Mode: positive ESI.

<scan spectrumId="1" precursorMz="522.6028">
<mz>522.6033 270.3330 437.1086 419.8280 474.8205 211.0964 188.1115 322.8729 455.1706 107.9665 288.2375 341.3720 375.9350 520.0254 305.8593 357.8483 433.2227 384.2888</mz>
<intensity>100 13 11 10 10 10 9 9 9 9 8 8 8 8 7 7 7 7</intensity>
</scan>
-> Tentative composition C36H76N+. This scan alone may not settle the call. Retention 7.8 min.

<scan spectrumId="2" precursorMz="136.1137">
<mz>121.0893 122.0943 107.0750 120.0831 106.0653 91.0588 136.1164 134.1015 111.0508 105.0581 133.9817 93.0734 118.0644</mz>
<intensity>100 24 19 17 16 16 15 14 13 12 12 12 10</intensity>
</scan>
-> Composition C9H14N+; not identified further. This scan alone may not settle the call. Retention 8.0 min.

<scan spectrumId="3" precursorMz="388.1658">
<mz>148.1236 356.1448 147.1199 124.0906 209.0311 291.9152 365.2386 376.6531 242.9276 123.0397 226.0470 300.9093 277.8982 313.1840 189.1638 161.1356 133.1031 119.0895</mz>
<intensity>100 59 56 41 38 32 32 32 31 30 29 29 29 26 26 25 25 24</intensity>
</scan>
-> No confident formula. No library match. Retention 8.0 min.

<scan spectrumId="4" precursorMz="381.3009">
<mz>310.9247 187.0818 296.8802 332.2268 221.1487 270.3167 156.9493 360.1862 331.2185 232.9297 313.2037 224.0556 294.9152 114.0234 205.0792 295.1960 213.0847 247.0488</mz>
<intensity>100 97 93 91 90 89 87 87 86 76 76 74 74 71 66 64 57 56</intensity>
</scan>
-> Tentative composition C21H42NaO4+. This ion alone may not settle the call. Much of the strong signal is not assigned to this ion. Retention 8.2 min.

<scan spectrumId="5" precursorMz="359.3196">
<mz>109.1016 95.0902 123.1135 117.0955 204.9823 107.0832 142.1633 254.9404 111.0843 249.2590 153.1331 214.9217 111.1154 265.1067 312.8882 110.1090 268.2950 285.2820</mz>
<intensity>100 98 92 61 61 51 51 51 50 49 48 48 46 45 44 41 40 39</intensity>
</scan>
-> Composition C21H43O4+; not identified further. This scan alone may not settle the call. Much of the strong signal is not assigned to this ion. Retention 8.3 min.

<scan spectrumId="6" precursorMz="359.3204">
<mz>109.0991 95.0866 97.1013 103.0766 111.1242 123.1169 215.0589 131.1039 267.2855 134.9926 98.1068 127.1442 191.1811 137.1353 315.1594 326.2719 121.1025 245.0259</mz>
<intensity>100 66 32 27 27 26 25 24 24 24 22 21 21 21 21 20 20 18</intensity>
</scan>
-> Composition C21H43O4+; not identified further. This scan alone may not settle the call. Much of the strong signal is not assigned to this ion. Retention 8.3 min.

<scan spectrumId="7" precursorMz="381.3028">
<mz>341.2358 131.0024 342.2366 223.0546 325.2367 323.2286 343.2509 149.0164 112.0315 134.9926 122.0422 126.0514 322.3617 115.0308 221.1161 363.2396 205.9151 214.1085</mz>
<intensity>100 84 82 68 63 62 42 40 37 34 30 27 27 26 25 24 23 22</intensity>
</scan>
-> Tentative composition C21H42NaO4+. This ion alone may not settle the call. Much of the strong signal is not assigned to this ion. Retention 8.4 min.

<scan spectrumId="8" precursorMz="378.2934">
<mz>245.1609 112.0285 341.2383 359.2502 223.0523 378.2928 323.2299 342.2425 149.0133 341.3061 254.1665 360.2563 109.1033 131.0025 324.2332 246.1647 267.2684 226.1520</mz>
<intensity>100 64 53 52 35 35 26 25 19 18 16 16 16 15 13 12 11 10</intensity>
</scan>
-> No confident formula. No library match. Retention 8.4 min.

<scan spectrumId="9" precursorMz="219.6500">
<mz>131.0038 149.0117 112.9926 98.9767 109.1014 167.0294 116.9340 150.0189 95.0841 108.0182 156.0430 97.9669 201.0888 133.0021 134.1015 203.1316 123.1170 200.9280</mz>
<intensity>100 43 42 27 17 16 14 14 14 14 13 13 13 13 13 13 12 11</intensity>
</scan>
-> No confident formula. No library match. Retention 8.4 min.

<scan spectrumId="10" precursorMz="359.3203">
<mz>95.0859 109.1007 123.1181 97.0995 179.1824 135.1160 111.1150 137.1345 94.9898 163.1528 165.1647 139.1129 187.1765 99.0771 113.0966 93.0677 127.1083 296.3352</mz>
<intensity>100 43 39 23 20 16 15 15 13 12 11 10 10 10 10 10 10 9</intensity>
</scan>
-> Composition C21H43O4+; not identified further. This scan alone may not settle the call. Retention 8.4 min.

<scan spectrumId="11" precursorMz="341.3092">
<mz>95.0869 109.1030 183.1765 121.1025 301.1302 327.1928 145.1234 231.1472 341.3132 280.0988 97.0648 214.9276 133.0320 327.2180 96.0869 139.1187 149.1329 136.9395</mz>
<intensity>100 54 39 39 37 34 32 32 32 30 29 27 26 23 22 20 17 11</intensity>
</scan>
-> Composition C21H41O3+; not identified further. This scan alone may not settle the call. Much of the strong signal is not assigned to this ion. Retention 8.4 min.

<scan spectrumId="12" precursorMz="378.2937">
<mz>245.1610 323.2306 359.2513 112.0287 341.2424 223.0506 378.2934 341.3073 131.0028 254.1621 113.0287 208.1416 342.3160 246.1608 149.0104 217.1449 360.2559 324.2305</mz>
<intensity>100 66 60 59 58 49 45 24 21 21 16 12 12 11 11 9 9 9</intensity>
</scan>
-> Neutral losses: HCl to 342.3160. No confident formula. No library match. Retention 8.4 min.

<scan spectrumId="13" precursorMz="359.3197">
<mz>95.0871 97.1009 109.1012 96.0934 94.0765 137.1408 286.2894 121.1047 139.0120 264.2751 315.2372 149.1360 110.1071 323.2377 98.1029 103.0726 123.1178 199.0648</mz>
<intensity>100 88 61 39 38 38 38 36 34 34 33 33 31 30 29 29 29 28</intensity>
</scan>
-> Composition C21H43O4+; not identified further. This scan alone may not settle the call. Much of the strong signal is not assigned to this ion. Retention 8.4 min.

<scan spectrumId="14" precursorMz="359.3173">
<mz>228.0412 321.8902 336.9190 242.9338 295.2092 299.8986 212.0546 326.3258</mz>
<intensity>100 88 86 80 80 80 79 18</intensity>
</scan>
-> Tentative composition C21H43O4+. This scan alone may not settle the call. Much of the strong signal is not assigned to this ion. Retention 8.6 min.

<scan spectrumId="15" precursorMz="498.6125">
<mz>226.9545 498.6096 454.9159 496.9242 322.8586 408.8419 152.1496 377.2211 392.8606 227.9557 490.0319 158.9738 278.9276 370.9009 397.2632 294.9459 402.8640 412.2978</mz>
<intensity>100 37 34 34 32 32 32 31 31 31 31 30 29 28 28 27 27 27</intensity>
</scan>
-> Reads as inorganic or metal-containing ion. Estimated probability 0.65. Retention 8.6 min.

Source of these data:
Species: Homo sapiens
Instrument: maXis
Preparation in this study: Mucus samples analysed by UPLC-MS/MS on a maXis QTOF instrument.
Material: sinus mucus
Study: CF sinusitis samples
